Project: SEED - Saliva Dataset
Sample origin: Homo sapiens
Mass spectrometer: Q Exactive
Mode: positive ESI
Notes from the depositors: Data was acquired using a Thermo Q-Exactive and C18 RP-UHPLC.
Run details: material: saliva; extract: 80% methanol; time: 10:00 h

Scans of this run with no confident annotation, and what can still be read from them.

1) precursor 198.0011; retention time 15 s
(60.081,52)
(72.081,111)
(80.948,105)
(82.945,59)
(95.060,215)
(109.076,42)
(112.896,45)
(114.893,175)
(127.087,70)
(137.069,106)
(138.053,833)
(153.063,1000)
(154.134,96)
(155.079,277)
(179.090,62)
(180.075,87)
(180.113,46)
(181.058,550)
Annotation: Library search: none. No formula scored well.

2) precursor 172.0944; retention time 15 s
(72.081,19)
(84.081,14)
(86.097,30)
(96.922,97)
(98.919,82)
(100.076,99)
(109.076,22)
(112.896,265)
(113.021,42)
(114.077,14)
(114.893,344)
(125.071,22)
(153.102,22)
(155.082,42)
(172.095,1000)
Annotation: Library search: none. No formula scored well. Mass differences fit C3H9N to 113.021. Low-mass fragments fit 86.097 C5H12N+, 72.081 C4H10N+.

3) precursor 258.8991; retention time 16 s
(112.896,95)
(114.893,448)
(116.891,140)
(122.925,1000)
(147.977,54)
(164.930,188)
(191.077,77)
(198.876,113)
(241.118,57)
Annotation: Reads as inorganic or metal-containing ion.

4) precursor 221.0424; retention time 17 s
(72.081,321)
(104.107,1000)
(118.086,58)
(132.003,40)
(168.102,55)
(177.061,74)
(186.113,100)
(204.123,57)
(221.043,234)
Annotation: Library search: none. No formula scored well. Low-mass fragments fit 72.081 C4H10N+.

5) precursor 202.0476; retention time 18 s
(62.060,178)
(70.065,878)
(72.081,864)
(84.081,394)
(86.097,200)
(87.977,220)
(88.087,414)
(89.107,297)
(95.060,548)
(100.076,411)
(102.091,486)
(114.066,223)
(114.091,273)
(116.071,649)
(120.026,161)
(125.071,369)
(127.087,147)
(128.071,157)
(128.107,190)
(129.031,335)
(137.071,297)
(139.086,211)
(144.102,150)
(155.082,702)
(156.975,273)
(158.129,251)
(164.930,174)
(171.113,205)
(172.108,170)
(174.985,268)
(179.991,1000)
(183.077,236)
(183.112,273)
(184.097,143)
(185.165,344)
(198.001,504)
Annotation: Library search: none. No formula scored well. Low-mass fragments fit 95.060 C5H7N2+, 62.060 C2H8NO+.

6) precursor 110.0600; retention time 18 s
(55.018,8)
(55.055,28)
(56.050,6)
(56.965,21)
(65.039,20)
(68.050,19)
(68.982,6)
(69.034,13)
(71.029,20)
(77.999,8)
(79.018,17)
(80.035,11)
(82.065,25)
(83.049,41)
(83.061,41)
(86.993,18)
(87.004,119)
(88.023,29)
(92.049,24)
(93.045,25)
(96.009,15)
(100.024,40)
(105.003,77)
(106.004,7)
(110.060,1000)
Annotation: Ion formula C6H8NO+; adduct and structure open. A better scan would help confirm this.

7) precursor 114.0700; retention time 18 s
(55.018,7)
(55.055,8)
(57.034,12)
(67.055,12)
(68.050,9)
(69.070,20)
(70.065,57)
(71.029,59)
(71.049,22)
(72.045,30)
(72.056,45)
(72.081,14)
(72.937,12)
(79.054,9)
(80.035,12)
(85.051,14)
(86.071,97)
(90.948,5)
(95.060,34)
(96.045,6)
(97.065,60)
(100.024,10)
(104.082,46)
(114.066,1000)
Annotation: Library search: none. No formula scored well.

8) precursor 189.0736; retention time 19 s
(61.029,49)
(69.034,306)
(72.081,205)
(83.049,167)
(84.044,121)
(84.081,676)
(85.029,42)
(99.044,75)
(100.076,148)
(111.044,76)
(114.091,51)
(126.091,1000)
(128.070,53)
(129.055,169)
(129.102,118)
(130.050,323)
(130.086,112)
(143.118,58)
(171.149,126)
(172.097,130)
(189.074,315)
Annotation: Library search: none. No formula scored well. Low-mass fragments fit 130.050 C5H8NO3+, 84.081 C5H10N+, 84.044 C4H6NO+.

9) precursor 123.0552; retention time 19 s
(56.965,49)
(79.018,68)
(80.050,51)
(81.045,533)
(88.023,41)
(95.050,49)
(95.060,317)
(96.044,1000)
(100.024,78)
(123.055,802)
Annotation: Ion C6H7N2O+, likely [M+H]+ of C6H6N2O; structure open.
Fragment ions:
- 123.055 C6H7N2O+ precursor
- 96.044 C5H6NO+ loss of HCN
- 95.060 C5H7N2+ loss of CO
- 81.045 C4H5N2+ loss of C2H2O
- 80.050 C5H6N+ loss of HNCO
- 79.018 C5H3O+ loss of CH4N2
Possible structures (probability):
- 2-Acetylpyrazine, CC(=O)c1cnccn1 as [M+H]+ (39%)
- imidazole propionate, O=C(O)CCc1c[nH]cn1 as [M+H-H2O]+ (7%)
- none of these (54%)

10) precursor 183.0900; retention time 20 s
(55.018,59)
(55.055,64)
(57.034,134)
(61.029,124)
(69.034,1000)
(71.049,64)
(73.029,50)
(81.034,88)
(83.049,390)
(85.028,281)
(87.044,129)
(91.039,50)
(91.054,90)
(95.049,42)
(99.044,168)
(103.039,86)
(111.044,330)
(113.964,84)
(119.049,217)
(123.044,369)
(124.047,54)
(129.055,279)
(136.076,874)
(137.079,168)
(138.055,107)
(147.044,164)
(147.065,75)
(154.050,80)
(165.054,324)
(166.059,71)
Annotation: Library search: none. Ranked ion formulas (unconfirmed): C5H16N2O3P+, score 0.38. Low-mass fragments fit 91.054 C7H7+, 61.029 C2H5O2+, 55.055 C4H7+.

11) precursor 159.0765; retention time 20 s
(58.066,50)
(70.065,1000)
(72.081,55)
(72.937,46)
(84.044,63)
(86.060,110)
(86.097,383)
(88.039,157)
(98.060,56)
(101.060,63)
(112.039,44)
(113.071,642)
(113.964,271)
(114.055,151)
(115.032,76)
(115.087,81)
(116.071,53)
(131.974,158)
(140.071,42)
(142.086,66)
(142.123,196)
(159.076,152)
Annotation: Ion C6H11N2O3+, likely [M+H]+ of C6H10N2O3; structure open.
Fragment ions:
- 159.076 C6H11N2O3+ precursor
- 116.071 C5H10NO2+ loss of HNCO
- 115.087 C5H11N2O+ loss of CO2
- 114.055 C5H8NO2+ loss of CH3NO
- 113.071 C5H9N2O+ loss of CH2O2
- 112.039 C5H6NO2+ loss of CH5NO
- 101.060 C5H9O2+ loss of CH2N2O
- 98.060 C5H8NO+ loss of CH3NO2
- 88.039 C3H6NO2+ loss of C3H5NO
- 86.060 C4H8NO+ loss of C2H3NO2
- 84.044 C4H6NO+ loss of C2H5NO2
- 72.081 C4H10N+ loss of C2HNO3
- 70.065 C4H8N+ loss of C2H3NO3
- 58.066 C3H8N+

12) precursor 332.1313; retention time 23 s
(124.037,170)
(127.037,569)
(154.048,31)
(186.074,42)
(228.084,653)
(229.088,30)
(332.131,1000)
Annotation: Best ion formula, uncertain: C12H23NNaO8+. This ion alone may not settle the call.
Fragment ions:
- 332.131 C12H23NNaO8+ precursor
- 228.084 C8H15NNaO5+
- 186.074 C6H13NNaO4+
- 154.048 C5H9NNaO3+
- 127.037 C4H8NaO3+
- 124.037 C4H7NNaO2+

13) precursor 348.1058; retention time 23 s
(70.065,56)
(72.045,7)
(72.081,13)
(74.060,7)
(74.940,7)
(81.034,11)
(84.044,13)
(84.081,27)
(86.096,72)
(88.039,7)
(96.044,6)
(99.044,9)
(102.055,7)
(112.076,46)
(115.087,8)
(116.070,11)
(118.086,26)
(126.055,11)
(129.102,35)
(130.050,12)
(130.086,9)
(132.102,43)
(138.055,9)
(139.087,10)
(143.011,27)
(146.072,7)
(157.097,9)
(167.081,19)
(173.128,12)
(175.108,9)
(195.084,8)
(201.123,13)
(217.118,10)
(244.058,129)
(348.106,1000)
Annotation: Best ion formula, uncertain: C12H23KNO8+. This ion alone may not settle the call.
Fragment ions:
- 348.106 C12H23KNO8+ precursor
- 244.058 C8H15KNO5+
- 143.011 C4H8KO3+
- 138.055 C7H8NO2+
- 132.102 C6H14NO2+
- 130.086 C6H12NO2+
- 130.050 C5H8NO3+
- 126.055 C6H8NO2+
- 118.086 C5H12NO2+
- 116.070 C5H10NO2+
- 112.076 C6H10NO+
- 102.055 C4H8NO2+
- 99.044 C5H7O2+
- 96.044 C5H6NO+
- 88.039 C3H6NO2+
- 86.096 C5H12N+
- 84.081 C5H10N+
- 84.044 C4H6NO+
- 81.034 C5H5O+
- 74.060 C3H8NO+
- 72.081 C4H10N+
- 72.045 C3H6NO+
- 70.065 C4H8N+

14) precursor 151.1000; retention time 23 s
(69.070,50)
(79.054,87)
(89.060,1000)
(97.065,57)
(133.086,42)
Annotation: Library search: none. No formula scored well. Low-mass fragments fit 79.054 C6H7+.

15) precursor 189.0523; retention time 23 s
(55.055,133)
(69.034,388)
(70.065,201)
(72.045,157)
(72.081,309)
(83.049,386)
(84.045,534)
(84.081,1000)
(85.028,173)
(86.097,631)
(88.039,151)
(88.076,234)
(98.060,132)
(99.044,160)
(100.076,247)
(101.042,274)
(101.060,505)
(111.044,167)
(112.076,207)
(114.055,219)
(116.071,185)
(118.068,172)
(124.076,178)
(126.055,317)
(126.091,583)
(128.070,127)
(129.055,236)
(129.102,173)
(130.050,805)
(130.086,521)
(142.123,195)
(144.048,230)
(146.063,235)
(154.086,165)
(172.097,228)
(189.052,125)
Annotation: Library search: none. No formula scored well. Low-mass fragments fit 130.050 C5H8NO3+, 114.055 C5H8NO2+, 88.039 C3H6NO2+, 85.028 C4H5O2+, 84.081 C5H10N+, 84.045 C4H6NO+, 83.049 C5H7O+, 72.081 C4H10N+, 72.045 C3H6NO+, 70.065 C4H8N+, 69.034 C4H5O+, 55.055 C4H7+.

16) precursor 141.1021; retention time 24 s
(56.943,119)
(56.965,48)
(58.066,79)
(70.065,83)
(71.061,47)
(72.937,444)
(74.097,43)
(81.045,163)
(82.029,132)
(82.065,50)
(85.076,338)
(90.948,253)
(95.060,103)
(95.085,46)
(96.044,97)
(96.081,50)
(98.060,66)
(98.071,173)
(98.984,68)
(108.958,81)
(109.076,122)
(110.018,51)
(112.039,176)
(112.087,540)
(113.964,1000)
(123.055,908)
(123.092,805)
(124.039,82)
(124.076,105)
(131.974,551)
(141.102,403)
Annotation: Ion formula C7H13N2O+; adduct and structure open.
